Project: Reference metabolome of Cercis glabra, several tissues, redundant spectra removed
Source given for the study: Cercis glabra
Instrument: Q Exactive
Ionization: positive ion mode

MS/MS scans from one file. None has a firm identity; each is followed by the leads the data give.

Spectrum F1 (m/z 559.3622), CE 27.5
55.0550|61 C4H7+; 67.0548|42 C5H7+; 69.0705|26 C5H9+; 79.0547|59 C6H7+; 81.0340|100 C5H5O+; 81.0704|53 C6H9+; 83.0860|33 C6H11+; 91.0545|52 C7H7+; 93.0703|39 C7H9+; 95.0495|74 C6H7O+; 105.0701|42 C8H9+; 107.0495|31 C7H7O+; 119.0856|31 C9H11+; 121.1015|23 C9H13+; 131.0851|27 C10H11+; 267.1579|32; 275.2008|31 C18H27O2+; 559.3608|50 C33H51O7+ precursor
Interpretation: Best ion formula, uncertain: C33H51O7+. (p = 0.81)

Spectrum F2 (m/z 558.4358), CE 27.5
55.0550|38 C4H7+; 57.0343|47 C3H5O+; 57.0707|85 C4H9+; 67.0549|59 C5H7+; 71.0861|50 C5H11+; 79.0547|46 C6H7+; 81.0340|92 C5H5O+; 81.0703|69 C6H9+; 83.0860|40 C6H11+; 85.0288|46 C4H5O2+; 91.0546|51 C7H7+; 95.0858|54 C7H11+; 105.0701|43 C8H9+; 193.1222|52 C12H17O2+; 211.1325|56 C12H19O3+; 285.1691|69 C15H25O5+; 313.2730|100 C19H37O3+; 523.3983|86 C31H55O6+
Interpretation: Best ion formula, uncertain: C31H60NO7+.

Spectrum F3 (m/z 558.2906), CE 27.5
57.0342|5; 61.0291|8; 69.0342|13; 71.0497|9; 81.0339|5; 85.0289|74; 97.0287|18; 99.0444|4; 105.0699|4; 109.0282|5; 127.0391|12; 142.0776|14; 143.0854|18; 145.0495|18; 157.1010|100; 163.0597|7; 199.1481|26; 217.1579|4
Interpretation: Formula candidates: C27H44NO11+ 0.82. If right, neutral C27H40O11, [M+NH4]+. Assuming C27H44NO11+: assigned ions: 217.1579 C15H21O+, 199.1481 C15H19+, 163.0597 C6H11O5+, 157.1010 C12H13+, 145.0495 C6H9O4+, 143.0854 C11H11+, 127.0391 C6H7O3+, 109.0282 C6H5O2+, 105.0699 C8H9+, 99.0444 C5H7O2+, 97.0287 C5H5O2+, 85.0289 C4H5O2+, 81.0339 C5H5O+, 71.0497 C4H7O+, 69.0342 C4H5O+, 61.0291 C2H5O2+, 57.0342 C3H5O+.

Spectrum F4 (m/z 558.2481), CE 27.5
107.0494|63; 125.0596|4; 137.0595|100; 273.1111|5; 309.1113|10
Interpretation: Formula candidates: C33H36NO7+ 0.65. Assuming C33H36NO7+: assigned ions: 309.1113 C19H17O4+, 273.1111 C16H17O4+, 137.0595 C8H9O2+, 107.0494 C7H7O+.

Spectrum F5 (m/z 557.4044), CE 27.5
55.0187|26 C3H3O+; 55.0551|31 C4H7+; 57.0343|35 C3H5O+; 57.0706|100 C4H9+; 67.0549|42 C5H7+; 69.0705|25 C5H9+; 71.0862|54 C5H11+; 79.0548|30 C6H7+; 81.0704|48 C6H9+; 85.1016|26 C6H13+; 89.0601|78; 95.0857|38 C7H11+; 107.0858|20 C8H11+; 129.0546|43 C6H9O3+; 133.0856|28; 301.1639|62 C15H25O6+; 313.2731|62 C19H37O3+; 539.3943|46 C31H55O7+
Interpretation: Best ion formula, uncertain: C31H57O8+.

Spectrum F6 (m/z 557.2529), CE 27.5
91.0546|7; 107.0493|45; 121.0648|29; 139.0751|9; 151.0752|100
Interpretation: Formula candidates: C34H37O7+ 0.66. If right, neutral C34H36O7, [M+H]+. Assuming C34H37O7+: assigned ions: 151.0752 C9H11O2+, 139.0751 C8H11O2+, 121.0648 C8H9O+, 107.0493 C7H7O+, 91.0546 C7H7+.

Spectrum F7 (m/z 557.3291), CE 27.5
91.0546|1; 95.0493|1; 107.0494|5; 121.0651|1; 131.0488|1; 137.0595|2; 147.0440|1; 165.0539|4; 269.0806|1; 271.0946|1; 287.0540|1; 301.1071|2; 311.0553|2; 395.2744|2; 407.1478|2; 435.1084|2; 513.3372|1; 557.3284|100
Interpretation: Low-mass fragments fit 121.0651 C8H9O+, 107.0494 C7H7O+, 95.0493 C6H7O+, 91.0546 C7H7+.

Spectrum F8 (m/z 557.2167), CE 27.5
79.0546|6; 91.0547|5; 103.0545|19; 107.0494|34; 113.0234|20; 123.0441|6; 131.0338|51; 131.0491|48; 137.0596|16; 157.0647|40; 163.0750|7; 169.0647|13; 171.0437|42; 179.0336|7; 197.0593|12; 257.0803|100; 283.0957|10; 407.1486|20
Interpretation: Formula candidates: C33H33O8+ 0.63. If right, neutral C33H32O8, [M+H]+. Assuming C33H33O8+: peaks explained: 407.1486 C24H23O6+, 283.0957 C17H15O4+, 257.0803 C15H13O4+, 197.0593 C13H9O2+, 179.0336 C9H7O4+, 171.0437 C11H7O2+, 169.0647 C12H9O+, 163.0750 C10H11O2+, 157.0647 C11H9O+, 137.0596 C8H9O2+, 131.0491 C9H7O+, 131.0338 C5H7O4+, 123.0441 C7H7O2+, 113.0234 C5H5O3+, 107.0494 C7H7O+, 103.0545 C8H7+, 91.0547 C7H7+, 79.0546 C6H7+.

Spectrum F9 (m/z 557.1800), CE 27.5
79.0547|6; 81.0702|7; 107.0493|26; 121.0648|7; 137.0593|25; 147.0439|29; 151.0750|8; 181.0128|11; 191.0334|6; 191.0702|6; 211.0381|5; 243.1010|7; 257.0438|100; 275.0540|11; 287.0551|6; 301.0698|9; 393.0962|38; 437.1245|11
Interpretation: Formula candidates: C32H29O9+ 0.65. If right, neutral C32H28O9, [M+H]+. Assuming C32H29O9+: fragment formulas: 437.1245 C24H21O8+, 393.0962 C22H17O7+, 301.0698 C16H13O6+, 287.0551 C15H11O6+, 275.0540 C14H11O6+, 257.0438 C14H9O5+, 243.1010 C15H15O3+, 211.0381 C13H7O3+, 191.0702 C11H11O3+, 191.0334 C10H7O4+, 181.0128 C8H5O5+, 151.0750 C9H11O2+, 147.0439 C9H7O2+, 137.0593 C8H9O2+, 121.0648 C8H9O+, 107.0493 C7H7O+, 81.0702 C6H9+, 79.0547 C6H7+.

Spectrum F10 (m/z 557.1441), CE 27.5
81.0706|3; 91.0547|3; 105.0704|4 C8H9+; 107.0494|19 C7H7O+; 119.0490|8 C8H7O+; 123.0445|4 C7H7O2+; 133.0649|5 C9H9O+; 135.0438|4 C8H7O2+; 137.0234|4 C7H5O3+; 147.0445|3; 153.0179|8 C7H5O4+; 287.0544|100 C15H11O6+; 299.0540|8 C16H11O6+; 327.0498|5 C17H11O7+; 391.0830|3; 405.0966|16 C23H17O7+; 433.0901|5; 557.1447|40 C31H25O10+ precursor
Interpretation: C31H25O10+; most likely C31H24O10 as [M+H]+. No structure assigned. (p = 0.79).
Possible structures for C31H24O10 [M+H]+ (probability): COc1ccc(C2CC(=O)c3c(O)cc(O)cc3O2)cc1-c1c(O)cc2c(c1O)C(=O)CC(c1ccc(O)cc1)O2: 0.21; COc1ccc(C2CC(=O)c3c(O)cc(O)cc3O2)cc1-c1c(O)cc(O)c2c1OC(c1ccc(O)cc1)CC2=O: 0.15; COc1cc(O)c2c(c1-c1cc(C3CC(=O)c4c(O)cc(O)cc4O3)ccc1O)OC(c1ccc(O)cc1)CC2=O: 0.06; something else: 0.58

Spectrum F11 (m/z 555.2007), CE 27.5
107.0494|7 C7H7O+; 131.0490|7 C9H7O+; 137.0593|6 C8H9O2+; 153.0544|32 C8H9O3+; 157.0645|23 C11H9O+; 165.0694|9 C13H9+; 179.0849|13 C14H11+; 181.0645|7 C13H9O+; 193.0639|7; 207.0799|16 C15H11O+; 210.0671|7; 225.0904|7 C15H13O2+; 235.0748|13 C16H11O2+; 253.0854|22 C16H13O3+; 263.0694|7 C17H11O3+; 266.0565|7; 281.0801|56 C17H13O4+; 405.1322|100 C24H21O6+
Interpretation: C33H31O8+; most likely C33H30O8 as [M+H]+. No structure assigned. (p = 0.77)

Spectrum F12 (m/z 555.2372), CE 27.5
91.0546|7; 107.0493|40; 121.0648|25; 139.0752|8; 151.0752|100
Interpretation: Formula candidates: C34H35O7+ 0.64; C22H39N2O14+ 0.09. If right, neutral C34H34O7, [M+H]+. Assuming C34H35O7+: fragment formulas: 151.0752 C9H11O2+, 139.0752 C8H11O2+, 121.0648 C8H9O+, 107.0493 C7H7O+, 91.0546 C7H7+.

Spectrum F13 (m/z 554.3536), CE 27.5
67.0549|44 C5H7+; 81.0704|96 C6H9+; 93.0702|72 C7H9+; 95.0858|100 C7H11+; 105.0701|69 C8H9+; 107.0857|71 C8H11+; 109.1014|50 C8H13+; 119.0856|95 C9H11+; 121.1013|45 C9H13+; 133.1009|57 C10H13+; 135.1165|39 C10H15+; 137.0959|41 C9H13O+; 145.1009|36 C11H13+; 147.1166|36 C11H15+; 159.1165|47 C12H15+; 161.1321|73 C12H17+; 303.2312|74 C20H31O2+; 321.2420|91
Interpretation: Best ion formula, uncertain: C26H52NO11+. (p = 0.63)

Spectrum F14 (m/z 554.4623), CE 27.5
57.0707|41 C4H9+; 69.0704|4; 71.0861|27 C5H11+; 83.0860|3; 85.1015|17 C6H13+; 89.0601|100; 91.0579|7; 92.0922|18; 93.0700|4; 97.1018|4 C7H13+; 99.1178|3; 133.0857|28; 177.1117|7; 225.0423|14; 299.2947|8 C19H39O2+; 327.1990|7; 480.0419|4; 537.4360|24 C29H61O8+
Interpretation: [M+NH4]+ of C29H60O8; a weak lead is CCCCCCCCCCCCCCCOCCOCCOCCOCCOCCOCCOCCO or something close to it. Class: Organooxygen compounds. (p = 0.62).
Possible structures for C29H60O8 [M+NH4]+ (probability): CCCCCCCCCCCCCCCOCCOCCOCCOCCOCCOCCOCCO: 0.62; something else: 0.38

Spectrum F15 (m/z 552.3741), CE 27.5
55.0550|14 C4H7+; 67.0549|26 C5H7+; 69.0706|24 C5H9+; 79.0549|14 C6H7+; 81.0704|100 C6H9+; 83.0861|17 C6H11+; 93.0702|30 C7H9+; 95.0859|73 C7H11+; 107.0858|37 C8H11+; 109.1014|51 C8H13+; 119.0858|14 C9H11+; 121.1012|31 C9H13+; 123.1169|37 C9H15+; 133.1013|16 C10H13+; 135.1167|29 C10H15+; 149.1324|22 C11H17+; 319.2625|66 C21H35O2+; 337.2731|56 C21H37O3+
Interpretation: Best ion formula, uncertain: C28H50N5O6+. The call may need more than this one scan. (p = 0.55).
Possible structures for C28H49N5O6 [M+H]+ (probability): CC(C)CC(N)C(=O)N1CCCC1C(=O)NC(CC(C)C)C(=O)N1CCCC1C(=O)NC(CC(C)C)C(=O)O: 0.18; CCC(C)C(N)C(=O)N1CCCC1C(=O)NC(C(=O)N1CCCC1C(=O)NC(C(=O)O)C(C)CC)C(C)CC (in silico): 0.06; something else: 0.76

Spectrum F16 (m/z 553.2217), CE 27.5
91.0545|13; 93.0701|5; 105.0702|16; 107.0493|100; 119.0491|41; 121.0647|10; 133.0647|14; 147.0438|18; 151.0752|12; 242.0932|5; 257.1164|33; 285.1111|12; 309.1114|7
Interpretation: Formula candidates: C34H33O7+ 0.58. If right, neutral C34H32O7, [M+H]+. Assuming C34H33O7+: peaks explained: 309.1114 C19H17O4+, 285.1111 C17H17O4+, 257.1164 C16H17O3+, 151.0752 C9H11O2+, 147.0438 C9H7O2+, 133.0647 C9H9O+, 121.0647 C8H9O+, 119.0491 C8H7O+, 107.0493 C7H7O+, 105.0702 C8H9+, 93.0701 C7H9+, 91.0545 C7H7+.

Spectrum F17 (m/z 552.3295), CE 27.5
60.0816|19 C3H10N+; 71.0736|7; 81.0704|4; 86.0969|64 C5H12N+; 93.0701|3; 98.9846|5 H4O4P+; 104.1072|76 C5H14NO+; 124.9998|41 C2H6O4P+; 184.0731|100 C5H15NO4P+; 452.2382|4; 534.3162|6; 552.3293|25 C26H51NO9P+ precursor
Interpretation: A weak lead: LPC 18:2;O2, C26H50NO9P, [M+H]+. (p = 0.90)

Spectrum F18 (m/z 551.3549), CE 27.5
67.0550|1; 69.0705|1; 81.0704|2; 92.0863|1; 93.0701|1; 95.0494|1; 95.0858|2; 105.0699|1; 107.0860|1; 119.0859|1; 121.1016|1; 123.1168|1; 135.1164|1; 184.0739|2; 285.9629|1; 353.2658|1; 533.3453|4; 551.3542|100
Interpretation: Losses from the precursor: H2O to 533.3453. Low-mass fragments fit 135.1164 C10H15+, 123.1168 C9H15+, 121.1016 C9H13+, 119.0859 C9H11+, 107.0860 C8H11+, 105.0699 C8H9+, 95.0858 C7H11+, 95.0494 C6H7O+, 93.0701 C7H9+, 81.0704 C6H9+, 69.0705 C5H9+, 67.0550 C5H7+.

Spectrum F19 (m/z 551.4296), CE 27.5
55.0549|20 C4H7+; 57.0706|40 C4H9+; 67.0549|26 C5H7+; 69.0705|21 C5H9+; 71.0861|27 C5H11+; 79.0547|25 C6H7+; 81.0340|50 C5H5O+; 81.0704|39 C6H9+; 83.0859|19 C6H11+; 85.0291|22 C4H5O2+; 91.0544|19 C7H7+; 93.0701|19 C7H9+; 95.0495|20 C6H7O+; 95.0857|30 C7H11+; 105.0698|24 C8H9+; 119.0855|18 C9H11+; 193.1219|20 C12H17O2+; 551.4302|100 C33H59O6+ precursor
Interpretation: Best ion formula, uncertain: C33H59O6+.

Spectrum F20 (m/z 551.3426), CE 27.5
69.0706|31 C5H9+; 81.0704|100 C6H9+; 93.0702|43 C7H9+; 95.0858|58 C7H11+; 105.0701|35 C8H9+; 107.0858|59 C8H11+; 109.1014|58 C8H13+; 119.0854|24 C9H11+; 121.1012|44 C9H13+; 123.1168|52 C9H15+; 133.1010|33 C10H13+; 135.1167|35 C10H15+; 147.1167|36 C11H15+; 151.1116|52 C10H15O+; 153.0544|75 C8H9O3+; 317.2470|38; 335.2573|100; 353.2682|47 C21H37O4+
Interpretation: Best ion formula, uncertain: C27H51O11+. (p = 0.63)

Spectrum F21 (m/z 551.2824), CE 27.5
79.0160|9 C3H4NaO+; 92.0871|4; 105.0704|3 C8H9+; 107.0854|3 C8H11+; 138.0283|3; 139.0367|10 C5H8NaO3+; 211.0584|7 C8H12NaO5+; 221.1149|4 C11H18NaO3+; 223.1307|7 C11H20NaO3+; 251.1253|13 C12H20NaO4+; 267.1207|3 C12H20NaO5+; 307.1522|13 C15H24NaO5+; 323.1463|3 C15H24NaO6+; 337.1615|8 C16H26NaO6+; 366.1650|7 C17H27NaO7+•; 379.1719|14 C18H28NaO7+; 449.2515|6 C23H38NaO7+; 551.2819|100 C27H44NaO10+ precursor
Interpretation: C27H44NaO10+; most likely C27H44O10 as [M+Na]+. No structure assigned. (p = 0.75)

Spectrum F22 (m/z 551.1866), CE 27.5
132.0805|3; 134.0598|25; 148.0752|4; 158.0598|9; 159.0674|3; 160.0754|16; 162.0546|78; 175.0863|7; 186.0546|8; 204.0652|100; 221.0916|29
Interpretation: Formula candidates: C25H31N2O12+ 0.64. Assuming C25H31N2O12+: assigned ions: 221.0916 C11H13N2O3+, 204.0652 C11H10NO3+, 186.0546 C11H8NO2+, 175.0863 C10H11N2O+, 162.0546 C9H8NO2+, 160.0754 C10H10NO+, 158.0598 C10H8NO+, 134.0598 C8H8NO+.

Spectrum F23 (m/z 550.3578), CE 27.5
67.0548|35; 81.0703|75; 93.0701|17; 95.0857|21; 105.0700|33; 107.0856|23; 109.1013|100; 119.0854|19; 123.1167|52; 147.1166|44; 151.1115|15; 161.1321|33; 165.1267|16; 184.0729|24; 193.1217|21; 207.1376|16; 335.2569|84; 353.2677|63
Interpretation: Low-mass fragments fit 161.1321 C12H17+, 147.1166 C11H15+, 123.1167 C9H15+, 119.0854 C9H11+, 109.1013 C8H13+, 107.0856 C8H11+, 105.0700 C8H9+, 95.0857 C7H11+, 93.0701 C7H9+, 81.0703 C6H9+, 67.0548 C5H7+.

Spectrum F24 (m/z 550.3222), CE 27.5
71.0498|23 C4H7O+; 81.0703|54 C6H9+; 93.0702|47 C7H9+; 95.0859|31 C7H11+; 105.0701|36 C8H9+; 107.0857|49 C8H11+; 109.1013|44 C8H13+; 119.0858|31 C9H11+; 121.1010|30 C9H13+; 133.1013|26 C10H13+; 135.0800|23 C9H11O+; 137.0959|100 C9H13O+; 145.1006|34 C11H13+; 213.1272|32 C15H17O+; 231.1381|27 C15H19O2+; 299.2006|41 C20H27O2+; 317.2098|52; 335.2211|52
Interpretation: Best ion formula, uncertain: C26H48NO11+. (p = 0.83)

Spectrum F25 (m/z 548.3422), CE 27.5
67.0549|51 C5H7+; 69.0705|27 C5H9+; 79.0547|77 C6H7+; 81.0704|54 C6H9+; 91.0545|71 C7H7+; 93.0702|95 C7H9+; 95.0858|40 C7H11+; 105.0701|73 C8H9+; 107.0858|55 C8H11+; 119.0855|55 C9H11+; 121.1011|44 C9H13+; 131.0853|26 C10H11+; 133.1013|48 C10H13+; 135.1164|28 C10H15+; 147.1163|41 C11H15+; 161.1319|26 C12H17+; 259.2048|63 C18H27O+; 351.2523|100 C21H35O4+
Interpretation: A weak lead: MGMG 18:3;O, C27H46O10, [M+NH4]+. (p = 0.55)
